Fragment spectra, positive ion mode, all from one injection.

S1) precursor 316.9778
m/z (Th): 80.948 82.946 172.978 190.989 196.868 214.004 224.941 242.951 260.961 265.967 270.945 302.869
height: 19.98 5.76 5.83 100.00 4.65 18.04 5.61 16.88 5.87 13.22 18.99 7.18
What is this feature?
Reads as inorganic or metal-containing ion. Confidence 0.80. Retention 45 s.

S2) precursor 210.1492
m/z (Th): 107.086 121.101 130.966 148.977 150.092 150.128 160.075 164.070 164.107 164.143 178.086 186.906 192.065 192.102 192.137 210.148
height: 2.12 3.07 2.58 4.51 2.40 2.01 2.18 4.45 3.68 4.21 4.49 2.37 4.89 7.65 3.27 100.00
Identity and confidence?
Best ion formula, uncertain: C12H20NO2+. Retention 61 s.

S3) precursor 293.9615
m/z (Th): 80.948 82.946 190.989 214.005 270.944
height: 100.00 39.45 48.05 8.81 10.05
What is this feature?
Reads as inorganic or metal-containing ion. Confidence 0.80. Retention 36 s.

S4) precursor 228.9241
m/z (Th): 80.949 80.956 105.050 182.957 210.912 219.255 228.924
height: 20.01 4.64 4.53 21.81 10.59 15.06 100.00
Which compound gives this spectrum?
Reads as inorganic or metal-containing ion. Confidence 0.65. Retention 42 s.

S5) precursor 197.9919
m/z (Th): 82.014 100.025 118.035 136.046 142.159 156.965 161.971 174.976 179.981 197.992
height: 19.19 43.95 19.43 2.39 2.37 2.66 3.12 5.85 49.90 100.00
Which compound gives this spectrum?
Neutral losses: H2O to 179.981, SO3 to 118.035. No confident formula. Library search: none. Retention 46 s.

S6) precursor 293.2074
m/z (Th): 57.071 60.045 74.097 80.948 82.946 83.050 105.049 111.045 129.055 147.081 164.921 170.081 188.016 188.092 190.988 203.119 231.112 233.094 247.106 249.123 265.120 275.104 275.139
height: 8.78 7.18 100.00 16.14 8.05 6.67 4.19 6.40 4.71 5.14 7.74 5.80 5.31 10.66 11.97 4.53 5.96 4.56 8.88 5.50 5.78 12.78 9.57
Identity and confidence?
Fragments with one fitting formula: 83.050 C5H7O+, 74.097 C4H12N+. No confident formula. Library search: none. Retention 57 s.

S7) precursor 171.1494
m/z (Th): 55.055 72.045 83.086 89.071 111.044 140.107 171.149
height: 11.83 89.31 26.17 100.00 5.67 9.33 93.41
ann: [C4H7+] [C3H6NO+ loss of C6H13N] [C6H11+ loss of C3H8N2O] [C3H9N2O+ loss of C6H10] - [C8H14NO+ loss of CH5N] [C9H19N2O+ (precursor)]
Best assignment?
Ion C9H19N2O+, likely [M+H]+ of C9H18N2O; structure open. Confidence 0.89. Retention 51 s.
Possible structures for C9H18N2O [M+H]+ (probability): 3-Cyclohexyl-1,1-dimethylurea, CN(C)C(=O)NC1CCCCC1: 14% | something else: 86%

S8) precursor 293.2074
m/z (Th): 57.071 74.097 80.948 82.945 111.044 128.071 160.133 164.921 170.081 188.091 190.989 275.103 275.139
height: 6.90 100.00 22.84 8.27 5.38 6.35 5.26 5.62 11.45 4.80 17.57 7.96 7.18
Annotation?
Fragments with one fitting formula: 160.133 C8H18NO2+, 74.097 C4H12N+. Tentative formulas, best first: C13H29N2O5+ (39% of fragment height). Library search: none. Retention 52 s.

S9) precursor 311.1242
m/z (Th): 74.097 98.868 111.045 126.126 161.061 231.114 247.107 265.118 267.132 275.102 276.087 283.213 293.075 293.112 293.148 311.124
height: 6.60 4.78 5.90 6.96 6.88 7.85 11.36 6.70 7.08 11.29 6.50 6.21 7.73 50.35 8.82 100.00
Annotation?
Ion formula C14H19N2O6+; adduct and structure open. This scan alone may not settle the call. Retention 58 s.

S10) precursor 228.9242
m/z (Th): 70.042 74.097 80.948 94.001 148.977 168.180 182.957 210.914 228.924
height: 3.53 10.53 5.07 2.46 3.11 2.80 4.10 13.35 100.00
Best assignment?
Reads as inorganic or metal-containing ion. Confidence 0.80. Retention 47 s.

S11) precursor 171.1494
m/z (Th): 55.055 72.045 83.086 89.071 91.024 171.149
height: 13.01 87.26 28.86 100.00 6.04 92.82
ann: [C4H7+] [C3H6NO+ loss of C6H13N] [C6H11+ loss of C3H8N2O] [C3H9N2O+ loss of C6H10] - [C9H19N2O+ (precursor)]
What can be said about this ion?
Ion C9H19N2O+, likely [M+H]+ of C9H18N2O; structure open. Confidence 0.90. Retention 45 s.
Possible structures for C9H18N2O [M+H]+ (probability): 3-Cyclohexyl-1,1-dimethylurea, CN(C)C(=O)NC1CCCCC1: 14% | something else: 86%

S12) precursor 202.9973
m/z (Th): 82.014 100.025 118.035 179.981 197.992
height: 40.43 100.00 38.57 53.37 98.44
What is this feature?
Probably not a sample metabolite as such: magnesium adduct ion, MgC4H7N2O4S+. Confidence 0.50. Retention 47 s.

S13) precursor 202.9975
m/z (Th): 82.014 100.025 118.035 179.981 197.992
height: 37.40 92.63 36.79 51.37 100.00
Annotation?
Probably not a sample metabolite as such: magnesium adduct ion, MgC4H7N2O4S+. Confidence 0.50. Retention 58 s.

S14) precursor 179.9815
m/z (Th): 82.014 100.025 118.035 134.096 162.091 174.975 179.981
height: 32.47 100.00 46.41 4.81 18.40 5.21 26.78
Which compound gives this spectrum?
Neutral losses: SO3 to 100.025. No confident formula. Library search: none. Retention 61 s.

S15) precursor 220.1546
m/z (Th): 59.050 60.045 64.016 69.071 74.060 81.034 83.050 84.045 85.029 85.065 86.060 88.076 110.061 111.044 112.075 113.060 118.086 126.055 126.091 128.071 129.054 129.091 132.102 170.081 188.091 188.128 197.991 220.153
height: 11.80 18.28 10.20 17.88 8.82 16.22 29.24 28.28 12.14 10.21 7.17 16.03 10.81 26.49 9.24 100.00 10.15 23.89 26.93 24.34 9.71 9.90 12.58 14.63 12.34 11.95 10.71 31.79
ann: [C3H7O+] [C2H6NO+] - [C5H9+] [C3H8NO+] [C5H5O+] [C5H7O+] [C4H6NO+] [C4H5O2+] [C5H9O+] [C4H8NO+] [C4H10NO+] [C6H8NO+] [C6H7O2+] [C6H10NO+] [C6H9O2+] [C5H12NO2+] - [C7H12NO+ loss of C3H10O3] - - [C7H13O2+ loss of C3H9NO2] [C6H14NO2+ loss of C4H8O2] - - [C9H18NO3+ loss of CH4O] - [C10H22NO4+ (precursor)]
Identity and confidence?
Best ion formula, uncertain: C10H22NO4+. This scan alone may not settle the call. Confidence 0.77. Retention 59 s.

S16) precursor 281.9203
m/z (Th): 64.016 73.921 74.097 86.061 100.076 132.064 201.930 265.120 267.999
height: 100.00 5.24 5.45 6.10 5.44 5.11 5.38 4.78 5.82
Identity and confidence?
No confident formula. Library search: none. Retention 51 s.

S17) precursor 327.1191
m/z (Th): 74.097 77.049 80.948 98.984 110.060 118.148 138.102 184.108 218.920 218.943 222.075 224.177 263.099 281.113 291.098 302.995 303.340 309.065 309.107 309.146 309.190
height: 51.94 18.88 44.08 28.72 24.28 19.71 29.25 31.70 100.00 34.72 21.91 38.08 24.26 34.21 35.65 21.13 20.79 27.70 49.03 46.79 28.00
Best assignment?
Best ion formula, uncertain: C14H19N2O7+. This scan alone may not settle the call. Retention 59 s.

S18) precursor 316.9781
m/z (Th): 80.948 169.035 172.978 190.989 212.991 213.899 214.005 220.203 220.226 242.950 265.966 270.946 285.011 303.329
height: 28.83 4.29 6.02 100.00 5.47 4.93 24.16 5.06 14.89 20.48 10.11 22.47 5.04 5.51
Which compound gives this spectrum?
Reads as inorganic or metal-containing ion. Confidence 0.80. Retention 52 s.

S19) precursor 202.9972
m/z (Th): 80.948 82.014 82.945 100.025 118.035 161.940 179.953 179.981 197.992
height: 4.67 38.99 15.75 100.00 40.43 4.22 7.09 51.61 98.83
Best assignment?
Probably not a sample metabolite as such: magnesium adduct ion, MgC4H7N2O4S+. Confidence 0.50. Retention 41 s.

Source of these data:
Source given for the study: environmental samples
Acquired on: Q Exactive
This injection: setting: CTD cast seawater; method: LC-MS/MS positive mode, Q Exactive; material: seawater dissolved organic matter (PPL extract)
Title: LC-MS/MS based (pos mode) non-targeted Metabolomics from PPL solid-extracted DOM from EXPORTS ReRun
